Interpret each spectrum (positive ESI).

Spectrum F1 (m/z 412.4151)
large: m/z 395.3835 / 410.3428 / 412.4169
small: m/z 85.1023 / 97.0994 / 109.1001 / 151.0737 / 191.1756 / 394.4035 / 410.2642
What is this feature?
Losses from the precursor: H2O to 394.4035. RT 549 s.

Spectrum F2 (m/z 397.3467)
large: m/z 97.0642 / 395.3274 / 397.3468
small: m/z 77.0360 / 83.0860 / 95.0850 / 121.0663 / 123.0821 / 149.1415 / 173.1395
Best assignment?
The ion is C28H45O+. This scan alone may not settle the call. RT 546 s.

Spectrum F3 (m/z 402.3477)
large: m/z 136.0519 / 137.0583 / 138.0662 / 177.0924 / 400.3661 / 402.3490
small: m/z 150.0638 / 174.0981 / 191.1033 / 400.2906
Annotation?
Fragments with one fitting formula: 138.0662 C6H8N3O+. RT 550 s.

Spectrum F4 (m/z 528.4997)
large: m/z 226.2514 / 238.2496 / 256.2643 / 257.2664 / 510.4888 [C32H64NO3+ loss of H2O] / 511.4941 / 528.4968 [precursor]
small: m/z 239.2565 / 272.2615 / 492.4774 [C32H62NO2+ loss of 2 H2O]
Which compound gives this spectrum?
C32H66NO4+; most likely C32H65NO4 as [M+H]+. No structure assigned. This scan alone may not settle the call. Estimated probability 0.92. RT 547 s.

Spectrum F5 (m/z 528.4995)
large: m/z 238.2525 [C16H32N+] / 256.2640 [C16H34NO+] / 510.4881 [C32H64NO3+ loss of H2O] / 511.4910 / 528.4991 [precursor]
small: m/z 226.2534 [C15H32N+] / 257.2683 / 272.2575 [C16H34NO2+] / 492.4796 / 526.4093
Best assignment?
Tentatively the lipid Cer 32:0;O3 (C32H65NO4, [M+H]+). Estimated probability 0.54. RT 548 s.

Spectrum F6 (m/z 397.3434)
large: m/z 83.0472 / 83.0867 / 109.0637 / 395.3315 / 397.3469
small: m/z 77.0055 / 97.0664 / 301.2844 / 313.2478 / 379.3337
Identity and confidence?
Losses from the precursor: H2O to 379.3337. RT 547 s.

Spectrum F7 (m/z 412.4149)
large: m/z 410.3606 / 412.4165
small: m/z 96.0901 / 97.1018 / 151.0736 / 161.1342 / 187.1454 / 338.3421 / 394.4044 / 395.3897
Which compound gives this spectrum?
Tentative composition C26H54NO2+. RT 550 s.

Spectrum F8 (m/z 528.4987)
large: m/z 238.2527 [C16H32N+] / 256.2634 [C16H34NO+] / 510.4876 [C32H64NO3+ loss of H2O] / 511.4925 / 528.4979 [precursor]
small: m/z 226.2543 / 239.2572 / 272.2570 [C16H34NO2+] / 492.4756 [C32H62NO2+ loss of 2 H2O] / 493.4814
Best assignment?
Tentatively the lipid Cer 32:0;O3 (C32H65NO4, [M+H]+). Estimated probability 0.54. RT 548 s.

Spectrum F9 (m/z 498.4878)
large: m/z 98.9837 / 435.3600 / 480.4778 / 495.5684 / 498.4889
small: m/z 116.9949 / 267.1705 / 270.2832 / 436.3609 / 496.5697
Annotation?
Tentative composition C31H64NO3+. Some main peaks are unassigned, so the spectrum may be mixed. RT 547 s.

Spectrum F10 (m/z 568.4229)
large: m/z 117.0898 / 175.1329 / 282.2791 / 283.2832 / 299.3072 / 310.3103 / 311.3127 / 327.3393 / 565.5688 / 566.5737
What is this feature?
Unknown. RT 548 s.

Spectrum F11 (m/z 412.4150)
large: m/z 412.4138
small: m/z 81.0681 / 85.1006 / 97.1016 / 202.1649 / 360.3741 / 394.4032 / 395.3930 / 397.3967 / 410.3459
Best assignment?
Tentative composition C26H54NO2+. RT 549 s.

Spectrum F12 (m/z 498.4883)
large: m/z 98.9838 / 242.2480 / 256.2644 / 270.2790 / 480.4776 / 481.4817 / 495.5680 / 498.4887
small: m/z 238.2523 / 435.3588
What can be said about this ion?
C31H64NO3+; most likely C31H63NO3 as [M+H]+. No structure assigned. RT 549 s.

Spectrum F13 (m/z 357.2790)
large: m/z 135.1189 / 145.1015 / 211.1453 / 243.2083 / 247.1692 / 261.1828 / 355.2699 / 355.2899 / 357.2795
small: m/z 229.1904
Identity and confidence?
Fragments with one fitting formula: 145.1015 C11H13+. RT 546 s.

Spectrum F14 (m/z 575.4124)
large: m/z 117.0908 [C6H13O2+] / 119.0837 / 121.1006 [C9H13+] / 133.1009 [C10H13+] / 135.1148 / 147.1166 [C11H15+] / 149.1327 [C11H17+] / 157.1031 / 175.1342 / 233.1733
What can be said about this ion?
Tentative composition C35H59O4S+. Estimated probability 0.58. RT 545 s.

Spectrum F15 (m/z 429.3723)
large: m/z 163.1114 [C11H15O+] / 165.0904 [C10H13O2+] / 429.3724 [precursor]
small: m/z 149.0945 / 166.0920 / 167.0714 / 177.0918 / 191.1065 [C12H15O2+] / 201.1314 / 205.1232
Which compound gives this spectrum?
The ion is C29H49O2+. This scan alone may not settle the call. Estimated probability 0.97. RT 548 s.

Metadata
Source: Homo sapiens
Acquired on: maXis
Study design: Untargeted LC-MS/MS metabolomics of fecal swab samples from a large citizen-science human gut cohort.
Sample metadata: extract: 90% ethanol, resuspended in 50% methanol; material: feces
Data set: AmericanGut3K dataset
